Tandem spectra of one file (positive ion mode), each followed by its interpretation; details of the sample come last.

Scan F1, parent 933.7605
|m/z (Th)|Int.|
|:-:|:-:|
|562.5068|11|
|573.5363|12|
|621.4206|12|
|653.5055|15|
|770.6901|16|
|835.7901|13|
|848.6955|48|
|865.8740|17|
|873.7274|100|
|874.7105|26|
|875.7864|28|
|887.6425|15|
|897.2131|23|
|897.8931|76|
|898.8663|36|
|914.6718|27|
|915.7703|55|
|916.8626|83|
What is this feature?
Ion formula probably C59H101N2O6+. This ion alone may not settle the call. tR 1550 s.

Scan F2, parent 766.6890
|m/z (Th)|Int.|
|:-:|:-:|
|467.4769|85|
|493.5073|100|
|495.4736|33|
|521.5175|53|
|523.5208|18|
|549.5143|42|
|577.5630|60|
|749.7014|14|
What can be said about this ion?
Ion formula probably C47H92NO6+. A better scan would help confirm this. tR 1585 s.

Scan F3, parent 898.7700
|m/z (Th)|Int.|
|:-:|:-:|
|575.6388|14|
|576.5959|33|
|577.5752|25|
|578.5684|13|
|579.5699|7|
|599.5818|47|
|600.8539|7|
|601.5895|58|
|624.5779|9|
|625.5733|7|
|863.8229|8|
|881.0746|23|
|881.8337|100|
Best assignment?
Ion formula probably C57H102NO6+. What was isolated is the M+2 isotope of that ion. tR 1620 s.

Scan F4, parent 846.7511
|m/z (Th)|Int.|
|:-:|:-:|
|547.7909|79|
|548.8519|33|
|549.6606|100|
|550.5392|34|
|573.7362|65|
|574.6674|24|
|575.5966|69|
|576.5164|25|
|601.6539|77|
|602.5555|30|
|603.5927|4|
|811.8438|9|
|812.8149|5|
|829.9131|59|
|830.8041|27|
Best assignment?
Ion formula probably C53H100NO6+. tR 1618 s.

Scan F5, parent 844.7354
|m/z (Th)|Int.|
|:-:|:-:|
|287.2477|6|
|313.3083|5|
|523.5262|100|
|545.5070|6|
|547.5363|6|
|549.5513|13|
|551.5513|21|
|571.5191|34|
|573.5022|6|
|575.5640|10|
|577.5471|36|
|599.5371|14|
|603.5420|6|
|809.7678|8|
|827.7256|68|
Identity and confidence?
Ion formula probably C53H98NO6+. (p = 0.76). tR 1611 s.
Annotated peaks: 599.5371 = C40H71O3+ | 523.5262 = C38H67+ | 313.3083 = C20H41O2+

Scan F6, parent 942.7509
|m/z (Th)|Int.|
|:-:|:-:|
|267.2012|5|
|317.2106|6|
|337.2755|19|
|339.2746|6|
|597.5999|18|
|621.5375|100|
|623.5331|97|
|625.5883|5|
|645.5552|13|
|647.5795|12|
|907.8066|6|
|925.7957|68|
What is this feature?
Ion formula probably C61H100NO6+. tR 1560 s.

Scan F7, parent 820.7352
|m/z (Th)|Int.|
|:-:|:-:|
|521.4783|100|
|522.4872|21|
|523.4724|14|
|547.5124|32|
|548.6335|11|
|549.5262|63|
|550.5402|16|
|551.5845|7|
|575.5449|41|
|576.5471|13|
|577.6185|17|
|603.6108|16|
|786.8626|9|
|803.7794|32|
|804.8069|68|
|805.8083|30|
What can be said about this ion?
Ion formula probably C51H98NO6+. tR 1615 s.

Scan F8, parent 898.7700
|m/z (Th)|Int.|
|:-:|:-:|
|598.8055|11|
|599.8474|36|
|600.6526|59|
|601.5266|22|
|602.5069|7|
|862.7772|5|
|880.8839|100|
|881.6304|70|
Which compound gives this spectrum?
Ion formula probably C57H102NO6+. What was isolated is the M+2 isotope of that ion. tR 1599 s.

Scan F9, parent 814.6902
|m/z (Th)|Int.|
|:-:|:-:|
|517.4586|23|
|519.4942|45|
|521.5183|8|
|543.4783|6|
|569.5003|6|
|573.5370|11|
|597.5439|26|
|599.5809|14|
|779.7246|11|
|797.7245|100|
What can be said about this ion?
Ion formula probably C51H92NO6+. tR 1537 s.

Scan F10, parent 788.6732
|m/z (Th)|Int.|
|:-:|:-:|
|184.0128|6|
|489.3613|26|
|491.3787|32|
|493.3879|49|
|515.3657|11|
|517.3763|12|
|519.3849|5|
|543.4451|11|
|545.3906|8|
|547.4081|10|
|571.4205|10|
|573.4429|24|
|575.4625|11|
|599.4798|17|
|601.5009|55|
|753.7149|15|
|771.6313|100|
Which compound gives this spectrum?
Ion formula probably C49H90NO6+. tR 1531 s.

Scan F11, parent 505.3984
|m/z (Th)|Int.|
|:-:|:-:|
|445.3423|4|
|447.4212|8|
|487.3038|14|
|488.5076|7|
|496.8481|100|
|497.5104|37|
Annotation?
Ion formula probably C30H53N2O4+. A better scan would help confirm this. Some main peaks are unassigned, so the spectrum may be mixed. tR 1555 s.

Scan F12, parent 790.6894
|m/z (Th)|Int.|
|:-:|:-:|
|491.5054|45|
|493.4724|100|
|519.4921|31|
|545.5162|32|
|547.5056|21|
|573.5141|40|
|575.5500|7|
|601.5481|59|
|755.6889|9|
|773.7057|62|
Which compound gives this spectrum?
Composition C49H92NO6+; not identified further. A better scan would help confirm this. tR 1554 s.

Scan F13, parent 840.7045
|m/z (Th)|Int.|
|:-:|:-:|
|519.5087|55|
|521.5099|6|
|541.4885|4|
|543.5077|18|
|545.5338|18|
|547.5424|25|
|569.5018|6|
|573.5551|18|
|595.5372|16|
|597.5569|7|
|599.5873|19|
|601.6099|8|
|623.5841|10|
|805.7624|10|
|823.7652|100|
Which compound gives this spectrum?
Ion formula probably C53H94NO6+. A better scan would help confirm this. tR 1549 s.

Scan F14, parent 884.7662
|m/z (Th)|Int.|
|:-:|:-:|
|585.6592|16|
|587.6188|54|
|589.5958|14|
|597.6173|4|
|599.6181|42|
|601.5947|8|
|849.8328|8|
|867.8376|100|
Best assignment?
Ion formula probably C56H102NO6+. tR 1612 s.

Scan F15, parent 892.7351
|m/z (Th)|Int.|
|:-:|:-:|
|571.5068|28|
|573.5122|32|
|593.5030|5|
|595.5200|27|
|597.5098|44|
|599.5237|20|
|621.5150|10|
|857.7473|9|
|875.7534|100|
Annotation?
Ion formula probably C57H98NO6+. A better scan would help confirm this. (p = 0.72). tR 1558 s.
Annotated peaks: 599.5237 = C36H71O6+ | 597.5098 = C36H69O6+ | 573.5122 = C37H67NO3+• | 571.5068 = C38H67O3+

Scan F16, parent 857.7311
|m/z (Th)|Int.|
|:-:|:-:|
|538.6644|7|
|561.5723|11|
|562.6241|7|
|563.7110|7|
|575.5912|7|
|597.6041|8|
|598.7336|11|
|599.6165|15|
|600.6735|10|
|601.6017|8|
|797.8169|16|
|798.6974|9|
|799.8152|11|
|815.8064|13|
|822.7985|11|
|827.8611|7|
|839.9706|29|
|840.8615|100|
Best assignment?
Ion formula probably C53H97N2O6+. This ion alone may not settle the call. Some main peaks are unassigned, so the spectrum may be mixed. tR 1564 s.

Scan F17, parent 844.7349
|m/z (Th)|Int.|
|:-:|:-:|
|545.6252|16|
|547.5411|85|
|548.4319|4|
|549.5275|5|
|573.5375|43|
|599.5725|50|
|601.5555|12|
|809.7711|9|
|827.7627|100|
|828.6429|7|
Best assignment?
Ion formula probably C53H98NO6+. A better scan would help confirm this. tR 1590 s.

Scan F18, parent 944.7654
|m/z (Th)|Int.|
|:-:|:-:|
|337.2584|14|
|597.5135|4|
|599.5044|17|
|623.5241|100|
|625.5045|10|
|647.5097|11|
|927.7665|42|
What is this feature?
Ion formula probably C61H102NO6+. A better scan would help confirm this. (p = 0.83). tR 1580 s.
Annotated peaks: 927.7665 = C61H101NO5+• | 647.5097 = C39H69NO6+• | 623.5241 = C38H71O6+ | 599.5044 = C39H67O4+ | 337.2584 = C17H37O6+

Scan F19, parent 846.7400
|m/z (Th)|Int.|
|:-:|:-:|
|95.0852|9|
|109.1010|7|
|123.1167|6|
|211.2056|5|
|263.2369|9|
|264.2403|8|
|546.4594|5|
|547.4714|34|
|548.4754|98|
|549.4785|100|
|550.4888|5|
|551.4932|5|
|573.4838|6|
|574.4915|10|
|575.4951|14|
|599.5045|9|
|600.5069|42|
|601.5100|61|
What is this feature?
Composition C53H98NO6+; not identified further. What was isolated is the M+2 isotope of that ion. tR 1594 s.

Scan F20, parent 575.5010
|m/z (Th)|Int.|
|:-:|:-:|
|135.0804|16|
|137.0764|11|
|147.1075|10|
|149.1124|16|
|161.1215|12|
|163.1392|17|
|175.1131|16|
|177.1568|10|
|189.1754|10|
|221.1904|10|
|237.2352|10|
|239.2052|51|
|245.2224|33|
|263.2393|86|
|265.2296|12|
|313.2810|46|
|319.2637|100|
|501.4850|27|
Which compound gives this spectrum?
Ion formula probably C37H67O4+. tR 1625 s.

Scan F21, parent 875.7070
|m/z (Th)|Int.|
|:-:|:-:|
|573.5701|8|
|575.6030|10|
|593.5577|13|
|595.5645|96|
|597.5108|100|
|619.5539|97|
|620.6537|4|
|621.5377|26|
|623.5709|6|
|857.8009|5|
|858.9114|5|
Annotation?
Ion C55H96NaO6+, likely [M+Na]+ of C55H96O6; structure open. A better scan would help confirm this. (p = 0.91). tR 1602 s.
Annotated peaks: 623.5709 = C41H76NaO2+ | 597.5108 = C36H69O6+ | 595.5645 = C38H75O4+

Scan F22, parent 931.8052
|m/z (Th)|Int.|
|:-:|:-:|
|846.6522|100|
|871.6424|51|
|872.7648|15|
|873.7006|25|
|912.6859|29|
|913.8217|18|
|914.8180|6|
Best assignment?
Ion formula probably C57H107N2O7+. This ion alone may not settle the call. Some main peaks are unassigned, so the spectrum may be mixed. tR 1541 s.

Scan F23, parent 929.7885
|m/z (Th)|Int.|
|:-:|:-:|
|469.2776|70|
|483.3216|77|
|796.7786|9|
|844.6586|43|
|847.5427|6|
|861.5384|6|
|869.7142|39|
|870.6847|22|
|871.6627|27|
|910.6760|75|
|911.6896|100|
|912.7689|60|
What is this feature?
Ion formula probably C57H105N2O7+. This ion alone may not settle the call. tR 1522 s.

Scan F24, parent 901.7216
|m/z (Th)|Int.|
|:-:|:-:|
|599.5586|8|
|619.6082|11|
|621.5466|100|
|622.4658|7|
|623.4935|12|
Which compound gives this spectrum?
Ion formula probably C59H97O6+. This ion alone may not settle the call. (p = 0.69). tR 1599 s.
Annotated peaks: 621.5466 = C39H73O5+ | 599.5586 = C37H75O5+

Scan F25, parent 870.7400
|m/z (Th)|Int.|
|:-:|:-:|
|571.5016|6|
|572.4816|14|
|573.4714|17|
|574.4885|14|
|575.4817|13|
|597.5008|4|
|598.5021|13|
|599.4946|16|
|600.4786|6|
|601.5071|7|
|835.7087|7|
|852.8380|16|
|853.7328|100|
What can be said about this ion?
Ion formula probably C55H98NO6+. What was isolated is the M+2 isotope of that ion. tR 1571 s.

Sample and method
Source: Homo sapiens
Acquired on: LTQ Velos ETD
Study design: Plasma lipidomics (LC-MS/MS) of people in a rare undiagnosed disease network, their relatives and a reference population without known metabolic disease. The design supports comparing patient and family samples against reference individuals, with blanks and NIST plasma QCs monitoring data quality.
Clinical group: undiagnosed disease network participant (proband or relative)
Method: LC-MS/MS lipidomics positive mode
Material: blood plasma
Project: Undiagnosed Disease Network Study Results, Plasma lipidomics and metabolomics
